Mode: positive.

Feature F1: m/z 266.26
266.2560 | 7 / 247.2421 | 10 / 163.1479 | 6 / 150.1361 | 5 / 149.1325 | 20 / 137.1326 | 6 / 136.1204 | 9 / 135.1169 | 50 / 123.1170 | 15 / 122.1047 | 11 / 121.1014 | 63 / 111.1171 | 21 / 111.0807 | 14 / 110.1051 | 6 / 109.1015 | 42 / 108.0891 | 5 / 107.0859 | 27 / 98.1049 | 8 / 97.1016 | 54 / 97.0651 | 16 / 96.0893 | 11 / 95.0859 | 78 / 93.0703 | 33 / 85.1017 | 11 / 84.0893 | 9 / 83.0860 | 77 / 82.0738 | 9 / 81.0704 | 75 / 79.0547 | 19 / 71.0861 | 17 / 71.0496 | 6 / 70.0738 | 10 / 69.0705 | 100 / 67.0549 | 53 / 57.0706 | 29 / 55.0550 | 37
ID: By mass alone: 163.1479 C12H19+, 149.1325 C11H17+, 137.1326 C10H17+, 135.1169 C10H15+, 123.1170 C9H15+, 111.1171 C8H15+, 109.1015 C8H13+, 107.0859 C8H11+, 97.1016 C7H13+, 95.0859 C7H11+, 93.0703 C7H9+, 85.1017 C6H13+, 83.0860 C6H11+, 81.0704 C6H9+, 79.0547 C6H7+, 71.0861 C5H11+, 69.0705 C5H9+, 67.0549 C5H7+. Retention 451 s.

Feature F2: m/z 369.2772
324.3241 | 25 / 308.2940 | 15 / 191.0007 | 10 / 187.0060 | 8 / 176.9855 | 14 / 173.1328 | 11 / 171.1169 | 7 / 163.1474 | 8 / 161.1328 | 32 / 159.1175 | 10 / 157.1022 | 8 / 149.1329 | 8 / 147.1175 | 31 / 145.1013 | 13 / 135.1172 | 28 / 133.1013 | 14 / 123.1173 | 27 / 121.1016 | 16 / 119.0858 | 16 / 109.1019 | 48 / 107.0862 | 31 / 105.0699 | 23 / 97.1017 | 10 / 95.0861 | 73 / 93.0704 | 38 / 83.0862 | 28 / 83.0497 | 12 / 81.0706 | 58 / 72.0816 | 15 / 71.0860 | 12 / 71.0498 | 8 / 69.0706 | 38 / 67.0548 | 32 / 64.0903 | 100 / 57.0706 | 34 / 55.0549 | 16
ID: By mass alone: 173.1328 C13H17+, 171.1169 C13H15+, 161.1328 C12H17+, 159.1175 C12H15+, 149.1329 C11H17+, 147.1175 C11H15+, 145.1013 C11H13+, 135.1172 C10H15+, 133.1013 C10H13+, 123.1173 C9H15+, 119.0858 C9H11+, 109.1019 C8H13+, 107.0862 C8H11+, 105.0699 C8H9+, 97.1017 C7H13+, 95.0861 C7H11+, 93.0704 C7H9+, 83.0862 C6H11+, 83.0497 C5H7O+, 71.0860 C5H11+, 71.0498 C4H7O+, 67.0548 C5H7+. Retention 451 s.

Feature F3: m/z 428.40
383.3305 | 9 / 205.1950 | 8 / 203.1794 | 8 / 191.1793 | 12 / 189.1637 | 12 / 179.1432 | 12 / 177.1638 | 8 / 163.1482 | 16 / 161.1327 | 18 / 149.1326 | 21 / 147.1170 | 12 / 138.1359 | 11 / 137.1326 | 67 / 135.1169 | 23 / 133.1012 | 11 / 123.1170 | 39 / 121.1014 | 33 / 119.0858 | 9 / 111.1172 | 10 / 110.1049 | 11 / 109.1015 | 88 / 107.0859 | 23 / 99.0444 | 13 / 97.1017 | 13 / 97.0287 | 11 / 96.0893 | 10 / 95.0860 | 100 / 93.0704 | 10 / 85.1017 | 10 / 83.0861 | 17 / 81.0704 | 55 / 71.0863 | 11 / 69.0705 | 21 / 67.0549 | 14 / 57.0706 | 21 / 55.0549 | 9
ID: By mass alone: 163.1482 C12H19+, 161.1327 C12H17+, 149.1326 C11H17+, 147.1170 C11H15+, 137.1326 C10H17+, 135.1169 C10H15+, 133.1012 C10H13+, 123.1170 C9H15+, 119.0858 C9H11+, 111.1172 C8H15+, 109.1015 C8H13+, 107.0859 C8H11+, 99.0444 C5H7O2+, 97.1017 C7H13+, 97.0287 C5H5O2+, 95.0860 C7H11+, 93.0704 C7H9+, 85.1017 C6H13+, 83.0861 C6H11+, 81.0704 C6H9+, 69.0705 C5H9+, 67.0549 C5H7+. Retention 452 s.

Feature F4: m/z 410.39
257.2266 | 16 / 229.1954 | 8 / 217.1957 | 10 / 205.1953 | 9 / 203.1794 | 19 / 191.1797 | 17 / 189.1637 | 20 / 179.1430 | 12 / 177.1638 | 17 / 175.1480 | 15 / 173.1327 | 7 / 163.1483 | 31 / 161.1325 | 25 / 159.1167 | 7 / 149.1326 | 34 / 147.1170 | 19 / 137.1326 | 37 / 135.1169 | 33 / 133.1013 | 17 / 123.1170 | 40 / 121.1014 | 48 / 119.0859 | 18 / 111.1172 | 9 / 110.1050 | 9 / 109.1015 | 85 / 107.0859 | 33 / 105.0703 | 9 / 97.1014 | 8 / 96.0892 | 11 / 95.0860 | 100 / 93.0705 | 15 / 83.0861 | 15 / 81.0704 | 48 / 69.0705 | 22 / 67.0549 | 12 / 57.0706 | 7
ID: By mass alone: 173.1327 C13H17+, 163.1483 C12H19+, 161.1325 C12H17+, 159.1167 C12H15+, 149.1326 C11H17+, 147.1170 C11H15+, 137.1326 C10H17+, 135.1169 C10H15+, 133.1013 C10H13+, 123.1170 C9H15+, 119.0859 C9H11+, 111.1172 C8H15+, 109.1015 C8H13+, 107.0859 C8H11+, 105.0703 C8H9+, 97.1014 C7H13+, 95.0860 C7H11+, 93.0705 C7H9+, 83.0861 C6H11+, 81.0704 C6H9+, 69.0705 C5H9+, 67.0549 C5H7+. Retention 453 s.

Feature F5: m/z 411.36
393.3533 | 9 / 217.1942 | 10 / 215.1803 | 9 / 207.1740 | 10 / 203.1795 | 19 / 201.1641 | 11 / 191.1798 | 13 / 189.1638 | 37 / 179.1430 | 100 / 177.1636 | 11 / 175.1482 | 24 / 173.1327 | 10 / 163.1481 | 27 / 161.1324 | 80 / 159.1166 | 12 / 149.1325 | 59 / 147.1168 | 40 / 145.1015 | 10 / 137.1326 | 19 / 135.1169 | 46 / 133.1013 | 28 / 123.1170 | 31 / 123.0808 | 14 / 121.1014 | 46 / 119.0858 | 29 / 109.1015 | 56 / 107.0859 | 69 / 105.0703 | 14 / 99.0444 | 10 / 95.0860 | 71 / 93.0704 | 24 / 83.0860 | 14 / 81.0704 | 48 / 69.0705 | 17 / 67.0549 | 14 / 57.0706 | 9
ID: By mass alone: 173.1327 C13H17+, 163.1481 C12H19+, 161.1324 C12H17+, 159.1166 C12H15+, 149.1325 C11H17+, 147.1168 C11H15+, 145.1015 C11H13+, 137.1326 C10H17+, 135.1169 C10H15+, 133.1013 C10H13+, 123.1170 C9H15+, 123.0808 C8H11O+, 119.0858 C9H11+, 109.1015 C8H13+, 107.0859 C8H11+, 105.0703 C8H9+, 99.0444 C5H7O2+, 95.0860 C7H11+, 93.0704 C7H9+, 83.0860 C6H11+, 81.0704 C6H9+, 69.0705 C5H9+, 67.0549 C5H7+. Retention 454 s.

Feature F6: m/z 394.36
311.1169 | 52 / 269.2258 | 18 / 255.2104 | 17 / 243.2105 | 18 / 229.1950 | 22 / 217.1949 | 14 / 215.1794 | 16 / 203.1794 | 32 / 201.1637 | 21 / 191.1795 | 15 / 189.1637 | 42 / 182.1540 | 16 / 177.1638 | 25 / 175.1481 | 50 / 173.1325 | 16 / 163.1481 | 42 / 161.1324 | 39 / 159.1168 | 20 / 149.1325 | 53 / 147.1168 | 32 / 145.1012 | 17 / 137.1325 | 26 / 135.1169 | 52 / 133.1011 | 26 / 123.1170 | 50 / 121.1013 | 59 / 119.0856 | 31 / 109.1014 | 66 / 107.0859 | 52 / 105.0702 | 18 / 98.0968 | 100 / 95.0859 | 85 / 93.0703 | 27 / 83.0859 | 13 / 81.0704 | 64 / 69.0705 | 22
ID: By mass alone: 173.1325 C13H17+, 163.1481 C12H19+, 161.1324 C12H17+, 159.1168 C12H15+, 149.1325 C11H17+, 147.1168 C11H15+, 145.1012 C11H13+, 137.1325 C10H17+, 135.1169 C10H15+, 133.1011 C10H13+, 123.1170 C9H15+, 119.0856 C9H11+, 109.1014 C8H13+, 107.0859 C8H11+, 105.0702 C8H9+, 98.0968 C6H12N+, 95.0859 C7H11+, 93.0703 C7H9+, 83.0859 C6H11+, 81.0704 C6H9+, 69.0705 C5H9+. Retention 454 s.

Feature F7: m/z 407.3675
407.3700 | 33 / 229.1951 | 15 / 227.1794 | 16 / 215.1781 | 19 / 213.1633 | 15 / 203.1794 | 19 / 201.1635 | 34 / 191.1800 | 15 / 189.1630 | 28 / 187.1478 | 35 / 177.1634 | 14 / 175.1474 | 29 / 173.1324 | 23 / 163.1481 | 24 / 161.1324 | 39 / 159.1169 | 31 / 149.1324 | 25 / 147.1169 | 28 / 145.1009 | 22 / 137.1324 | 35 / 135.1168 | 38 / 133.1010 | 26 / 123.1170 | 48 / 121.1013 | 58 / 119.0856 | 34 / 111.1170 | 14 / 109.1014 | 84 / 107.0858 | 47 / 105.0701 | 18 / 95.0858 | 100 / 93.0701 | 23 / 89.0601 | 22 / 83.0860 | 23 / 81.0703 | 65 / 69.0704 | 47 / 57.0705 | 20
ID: By mass alone: 173.1324 C13H17+, 163.1481 C12H19+, 161.1324 C12H17+, 159.1169 C12H15+, 149.1324 C11H17+, 147.1169 C11H15+, 137.1324 C10H17+, 135.1168 C10H15+, 133.1010 C10H13+, 123.1170 C9H15+, 119.0856 C9H11+, 111.1170 C8H15+, 109.1014 C8H13+, 107.0858 C8H11+, 105.0701 C8H9+, 95.0858 C7H11+, 93.0701 C7H9+, 89.0601 C4H9O2+, 83.0860 C6H11+, 81.0703 C6H9+, 69.0704 C5H9+, 57.0705 C4H9+. Possible markers: 89.0601 (polyethylene glycol unit). Retention 455 s.

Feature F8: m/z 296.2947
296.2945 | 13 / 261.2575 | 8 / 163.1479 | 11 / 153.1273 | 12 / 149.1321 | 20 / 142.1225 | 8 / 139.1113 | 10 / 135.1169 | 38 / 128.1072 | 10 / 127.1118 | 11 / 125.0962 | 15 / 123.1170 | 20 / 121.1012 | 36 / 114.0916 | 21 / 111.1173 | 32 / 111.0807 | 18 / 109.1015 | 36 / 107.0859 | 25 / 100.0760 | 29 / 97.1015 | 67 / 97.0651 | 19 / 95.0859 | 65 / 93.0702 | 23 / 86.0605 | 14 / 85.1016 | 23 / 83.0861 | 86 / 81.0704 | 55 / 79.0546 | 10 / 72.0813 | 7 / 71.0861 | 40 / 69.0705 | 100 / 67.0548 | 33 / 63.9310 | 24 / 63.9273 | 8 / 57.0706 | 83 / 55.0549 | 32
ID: By mass alone: 153.1273 C10H17O+, 142.1225 C8H16NO+, 128.1072 C7H14NO+, 127.1118 C8H15O+, 125.0962 C8H13O+, 123.1170 C9H15+, 114.0916 C6H12NO+, 111.1173 C8H15+, 111.0807 C7H11O+, 109.1015 C8H13+, 100.0760 C5H10NO+, 97.1015 C7H13+, 97.0651 C6H9O+, 95.0859 C7H11+, 93.0702 C7H9+, 86.0605 C4H8NO+, 85.1016 C6H13+, 83.0861 C6H11+, 81.0704 C6H9+, 79.0546 C6H7+, 72.0813 C4H10N+, 71.0861 C5H11+, 69.0705 C5H9+, 67.0548 C5H7+. Retention 456 s.

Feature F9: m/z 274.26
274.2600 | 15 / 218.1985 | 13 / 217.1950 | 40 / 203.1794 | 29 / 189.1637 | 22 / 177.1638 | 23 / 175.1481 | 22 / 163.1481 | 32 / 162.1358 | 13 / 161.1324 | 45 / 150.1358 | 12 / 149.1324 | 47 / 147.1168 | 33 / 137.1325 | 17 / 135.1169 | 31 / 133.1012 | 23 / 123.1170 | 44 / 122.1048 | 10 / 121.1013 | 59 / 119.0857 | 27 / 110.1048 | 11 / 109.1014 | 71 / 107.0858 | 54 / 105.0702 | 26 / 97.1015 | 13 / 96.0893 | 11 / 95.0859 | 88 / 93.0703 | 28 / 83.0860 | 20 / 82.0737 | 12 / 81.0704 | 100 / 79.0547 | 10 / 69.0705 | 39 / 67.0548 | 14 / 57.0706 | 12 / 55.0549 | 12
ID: Tentative composition C20H33+. The selected precursor is its M+1 isotope peak. Confidence 0.81. Retention 457 s.

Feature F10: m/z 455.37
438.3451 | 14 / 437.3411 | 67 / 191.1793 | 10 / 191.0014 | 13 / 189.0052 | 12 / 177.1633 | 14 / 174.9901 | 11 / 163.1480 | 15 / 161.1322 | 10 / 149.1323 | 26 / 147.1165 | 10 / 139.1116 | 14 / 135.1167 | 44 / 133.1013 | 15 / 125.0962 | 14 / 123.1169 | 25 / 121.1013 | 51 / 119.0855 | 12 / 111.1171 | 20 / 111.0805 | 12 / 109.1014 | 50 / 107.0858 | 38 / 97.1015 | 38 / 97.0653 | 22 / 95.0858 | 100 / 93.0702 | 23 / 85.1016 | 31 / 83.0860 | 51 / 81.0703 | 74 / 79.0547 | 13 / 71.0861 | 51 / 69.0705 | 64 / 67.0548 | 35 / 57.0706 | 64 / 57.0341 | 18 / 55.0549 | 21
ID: By mass alone: 163.1480 C12H19+, 161.1322 C12H17+, 149.1323 C11H17+, 139.1116 C9H15O+, 135.1167 C10H15+, 133.1013 C10H13+, 125.0962 C8H13O+, 123.1169 C9H15+, 119.0855 C9H11+, 111.1171 C8H15+, 111.0805 C7H11O+, 109.1014 C8H13+, 107.0858 C8H11+, 97.1015 C7H13+, 97.0653 C6H9O+, 95.0858 C7H11+, 93.0702 C7H9+, 85.1016 C6H13+, 83.0860 C6H11+, 81.0703 C6H9+, 79.0547 C6H7+, 71.0861 C5H11+, 69.0705 C5H9+, 67.0548 C5H7+, 57.0341 C3H5O+, 55.0549 C4H7+. Retention 458 s.

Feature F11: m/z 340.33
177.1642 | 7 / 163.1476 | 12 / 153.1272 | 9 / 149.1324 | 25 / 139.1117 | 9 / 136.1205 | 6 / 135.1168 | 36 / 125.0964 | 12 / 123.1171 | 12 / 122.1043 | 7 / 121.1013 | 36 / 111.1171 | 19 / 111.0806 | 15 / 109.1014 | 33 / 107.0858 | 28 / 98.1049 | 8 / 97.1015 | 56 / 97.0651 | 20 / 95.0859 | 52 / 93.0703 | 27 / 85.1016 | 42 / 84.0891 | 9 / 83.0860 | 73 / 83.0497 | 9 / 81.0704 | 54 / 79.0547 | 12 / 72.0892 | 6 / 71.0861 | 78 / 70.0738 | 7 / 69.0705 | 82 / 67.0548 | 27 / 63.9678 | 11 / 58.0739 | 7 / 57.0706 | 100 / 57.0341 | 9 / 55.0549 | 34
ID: Tentative composition C22H43O2+. The selected precursor is its M+1 isotope peak. Confidence 0.84. Retention 458 s.

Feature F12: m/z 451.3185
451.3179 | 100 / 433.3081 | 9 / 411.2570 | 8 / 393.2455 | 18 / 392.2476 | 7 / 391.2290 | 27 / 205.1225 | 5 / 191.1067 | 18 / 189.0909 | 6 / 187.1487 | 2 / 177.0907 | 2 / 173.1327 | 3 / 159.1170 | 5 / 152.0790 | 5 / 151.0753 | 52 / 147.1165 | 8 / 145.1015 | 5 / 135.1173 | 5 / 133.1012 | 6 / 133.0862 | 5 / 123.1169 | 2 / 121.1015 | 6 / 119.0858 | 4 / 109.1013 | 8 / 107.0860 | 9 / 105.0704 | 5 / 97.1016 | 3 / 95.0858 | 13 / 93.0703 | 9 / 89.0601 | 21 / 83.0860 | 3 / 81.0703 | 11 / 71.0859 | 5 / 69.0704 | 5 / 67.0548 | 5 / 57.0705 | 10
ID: By mass alone: 173.1327 C13H17+, 159.1170 C12H15+, 145.1015 C11H13+, 135.1173 C10H15+, 133.1012 C10H13+, 133.0862 C6H13O3+, 119.0858 C9H11+, 109.1013 C8H13+, 107.0860 C8H11+, 105.0704 C8H9+, 95.0858 C7H11+, 93.0703 C7H9+, 89.0601 C4H9O2+, 83.0860 C6H11+, 81.0703 C6H9+, 71.0859 C5H11+, 69.0704 C5H9+, 67.0548 C5H7+, 57.0705 C4H9+. Possible markers: 89.0601 (polyethylene glycol unit). Retention 458 s.

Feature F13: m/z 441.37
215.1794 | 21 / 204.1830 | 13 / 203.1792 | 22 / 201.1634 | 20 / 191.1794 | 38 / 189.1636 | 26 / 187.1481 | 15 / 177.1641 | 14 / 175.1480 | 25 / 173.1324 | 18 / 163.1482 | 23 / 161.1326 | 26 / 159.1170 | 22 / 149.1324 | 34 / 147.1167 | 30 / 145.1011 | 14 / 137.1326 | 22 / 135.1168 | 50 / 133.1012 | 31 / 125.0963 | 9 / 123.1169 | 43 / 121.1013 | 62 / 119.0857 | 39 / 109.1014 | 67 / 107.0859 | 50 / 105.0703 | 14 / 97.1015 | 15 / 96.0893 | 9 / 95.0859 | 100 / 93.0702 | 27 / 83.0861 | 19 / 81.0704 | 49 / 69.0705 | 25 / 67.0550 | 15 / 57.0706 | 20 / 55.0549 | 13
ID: By mass alone: 173.1324 C13H17+, 163.1482 C12H19+, 161.1326 C12H17+, 159.1170 C12H15+, 149.1324 C11H17+, 147.1167 C11H15+, 145.1011 C11H13+, 137.1326 C10H17+, 135.1168 C10H15+, 133.1012 C10H13+, 125.0963 C8H13O+, 123.1169 C9H15+, 119.0857 C9H11+, 109.1014 C8H13+, 107.0859 C8H11+, 105.0703 C8H9+, 97.1015 C7H13+, 95.0859 C7H11+, 93.0702 C7H9+, 83.0861 C6H11+, 81.0704 C6H9+, 69.0705 C5H9+, 55.0549 C4H7+. Retention 458 s.

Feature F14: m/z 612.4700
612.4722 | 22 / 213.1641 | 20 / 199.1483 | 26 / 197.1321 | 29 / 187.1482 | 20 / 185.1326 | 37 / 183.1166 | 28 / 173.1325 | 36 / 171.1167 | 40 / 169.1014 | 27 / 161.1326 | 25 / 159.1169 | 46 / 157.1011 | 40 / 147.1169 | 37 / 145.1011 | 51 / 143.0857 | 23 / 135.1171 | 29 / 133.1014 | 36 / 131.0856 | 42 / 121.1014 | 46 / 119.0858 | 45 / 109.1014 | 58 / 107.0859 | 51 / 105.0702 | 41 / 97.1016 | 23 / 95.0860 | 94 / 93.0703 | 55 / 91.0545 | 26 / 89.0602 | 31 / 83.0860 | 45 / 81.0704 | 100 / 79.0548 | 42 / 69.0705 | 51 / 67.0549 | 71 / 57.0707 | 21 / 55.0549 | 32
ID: The ion is C39H63O5+. The selected precursor is its M+1 isotope peak. Confidence 0.96. Retention 459 s.

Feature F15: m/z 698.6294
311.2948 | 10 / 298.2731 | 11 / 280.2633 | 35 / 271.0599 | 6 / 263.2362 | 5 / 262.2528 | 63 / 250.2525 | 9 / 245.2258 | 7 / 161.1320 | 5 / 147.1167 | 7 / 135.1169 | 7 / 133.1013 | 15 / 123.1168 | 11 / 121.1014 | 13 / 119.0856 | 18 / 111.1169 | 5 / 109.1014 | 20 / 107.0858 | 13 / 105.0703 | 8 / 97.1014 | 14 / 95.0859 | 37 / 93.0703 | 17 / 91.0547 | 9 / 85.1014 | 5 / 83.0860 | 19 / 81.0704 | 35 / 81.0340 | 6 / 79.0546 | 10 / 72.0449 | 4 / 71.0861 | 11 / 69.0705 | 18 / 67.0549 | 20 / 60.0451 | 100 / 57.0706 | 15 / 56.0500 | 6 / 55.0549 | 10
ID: By mass alone: 147.1167 C11H15+, 135.1169 C10H15+, 133.1013 C10H13+, 123.1168 C9H15+, 119.0856 C9H11+, 109.1014 C8H13+, 107.0858 C8H11+, 105.0703 C8H9+, 97.1014 C7H13+, 95.0859 C7H11+, 93.0703 C7H9+, 91.0547 C7H7+, 85.1014 C6H13+, 83.0860 C6H11+, 81.0704 C6H9+, 81.0340 C5H5O+, 79.0546 C6H7+, 71.0861 C5H11+, 69.0705 C5H9+, 67.0549 C5H7+, 56.0500 C3H6N+. Retention 460 s.

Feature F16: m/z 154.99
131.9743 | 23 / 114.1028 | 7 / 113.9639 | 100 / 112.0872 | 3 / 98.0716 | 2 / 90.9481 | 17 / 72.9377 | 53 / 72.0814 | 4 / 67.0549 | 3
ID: Reads as inorganic or metal-containing ion. Confidence 0.80. Retention 460 s.

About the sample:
Source: Euphorbiaceae
Mass spectrometer: Q-Exactive Plus
Preparation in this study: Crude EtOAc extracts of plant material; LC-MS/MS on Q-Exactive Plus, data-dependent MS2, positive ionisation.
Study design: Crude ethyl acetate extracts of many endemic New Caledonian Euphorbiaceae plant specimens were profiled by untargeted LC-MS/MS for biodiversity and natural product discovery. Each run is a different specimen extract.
This injection: setting: New Caledonia; method: Q-Exactive Plus, ddMS2, positive mode; material: plant crude extract; extract: ethyl acetate
Project: New Caledonian Euphorbiaceae part2
